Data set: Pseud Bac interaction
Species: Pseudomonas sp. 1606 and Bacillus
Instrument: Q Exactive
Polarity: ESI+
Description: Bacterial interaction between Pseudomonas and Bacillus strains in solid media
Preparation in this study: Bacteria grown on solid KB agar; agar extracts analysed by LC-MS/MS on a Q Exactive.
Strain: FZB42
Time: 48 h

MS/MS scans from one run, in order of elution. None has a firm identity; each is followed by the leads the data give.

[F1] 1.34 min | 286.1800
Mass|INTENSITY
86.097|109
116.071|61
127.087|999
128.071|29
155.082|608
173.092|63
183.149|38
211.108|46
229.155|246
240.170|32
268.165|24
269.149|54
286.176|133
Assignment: Fragments with one fitting formula: 116.071 C5H10NO2+, 86.097 C5H12N+.

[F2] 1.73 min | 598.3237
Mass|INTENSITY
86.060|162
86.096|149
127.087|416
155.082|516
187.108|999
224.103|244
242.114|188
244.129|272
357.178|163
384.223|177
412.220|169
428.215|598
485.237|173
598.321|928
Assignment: Formula candidates: C31H44N5O7+, score 0.79. If right, neutral C31H43N5O7, [M+H]+. Assuming C31H44N5O7+: fragment formulas: 428.215 C18H30N5O7+, 412.220 C18H30N5O6+, 384.223 C17H30N5O5+, 357.178 C15H25N4O6+, 244.129 C10H18N3O4+, 242.114 C10H16N3O4+, 224.103 C10H14N3O3+, 187.108 C8H15N2O3+, 155.082 C7H11N2O2+, 127.087 C6H11N2O+, 86.096 C5H12N+, 86.060 C4H8NO+.

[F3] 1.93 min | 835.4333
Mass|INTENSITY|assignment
127.087|984|C6H11N2O+
155.082|880|C7H11N2O2+
171.076|297|C7H11N2O3+
183.149|389|C10H19N2O+
187.108|247|C8H15N2O3+
212.103|190|C9H14N3O3+
244.130|444|
250.155|174|C13H20N3O2+
268.130|249|
414.198|274|
454.229|415|
511.251|699|
568.269|238|
835.433|999|C37H59N10O12+ precursor
Assignment: C37H59N10O12+; most likely C37H58N10O12 as [M+H]+. No structure assigned. (p = 0.81)

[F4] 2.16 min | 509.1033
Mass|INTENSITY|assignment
94.065|51|C6H8N+
168.009|50|
185.042|94|
213.102|81|C13H13N2O+
246.002|449|
257.072|47|
269.072|140|
303.059|139|
347.049|206|
408.055|988|C16H19NNaO6S2+
419.123|104|
431.126|121|C19H24N2NaO6S+ (loss of CH2O2S)
465.113|263|C19H26N2NaO6S2+ (loss of CO2)
509.102|999|C20H26N2NaO8S2+ precursor
Assignment: C20H26N2NaO8S2+; most likely C20H26N2O8S2 as [M+Na]+. No structure assigned. This ion alone may not settle the call. (p = 0.87)

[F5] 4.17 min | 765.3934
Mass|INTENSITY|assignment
110.070|40|
152.935|56|
204.100|49|C10H15NNaO2+
277.258|38|
450.211|143|
542.272|418|C28H41NNaO8+
603.848|51|
673.333|266|
765.392|999|C40H58N2NaO11+ precursor
Assignment: C40H58N2NaO11+; most likely C40H58N2O11 as [M+Na]+. No structure assigned. This ion alone may not settle the call. (p = 0.73)

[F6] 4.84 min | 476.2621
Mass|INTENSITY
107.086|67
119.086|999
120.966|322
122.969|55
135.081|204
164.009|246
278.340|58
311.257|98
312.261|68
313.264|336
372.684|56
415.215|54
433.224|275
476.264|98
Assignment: Fragments with one fitting formula: 135.081 C9H11O+, 119.086 C9H11+, 107.086 C8H11+.

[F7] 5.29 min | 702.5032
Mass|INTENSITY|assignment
81.070|27|
83.086|28|
89.060|126|C4H9O2+
95.086|60|C7H11+
121.101|28|
133.086|76|C6H13O3+
227.201|999|C14H27O2+
561.488|279|
Assignment: [M+NH4]+ of C34H68O13; probably CCCCCCCCCCCC(=O)OCCOCCOCCOCCOCCOCCOCCOCCOCCOCCOCCO or a near isomer. Class: Fatty Acyls. (p = 0.72).
Structure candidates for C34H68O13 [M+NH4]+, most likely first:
  CCCCCCCCCCCC(=O)OCCOCCOCCOCCOCCOCCOCCOCCOCCOCCOCCO, p=72%
  not listed, p=28%

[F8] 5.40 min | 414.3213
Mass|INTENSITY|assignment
85.102|165|C6H13+
89.060|306|
90.977|35|
93.070|55|C7H9+
121.065|602|C8H9O+
133.064|46|C9H9O+
133.086|187|
147.082|38|
158.023|29|
165.092|355|C10H13O2+
209.117|75|C12H17O3+
247.206|55|
271.154|999|C14H23O5+
397.294|80|C23H41O5+ (loss of NH3)
Assignment: C23H44NO5+; most likely C23H40O5 as [M+NH4]+. No structure assigned. (p = 0.99).
Structure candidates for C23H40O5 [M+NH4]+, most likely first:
  CCCCCCC(C)(C)c1ccc(OCCOCCOCCOCCO)cc1, p=30%
  not listed, p=70%
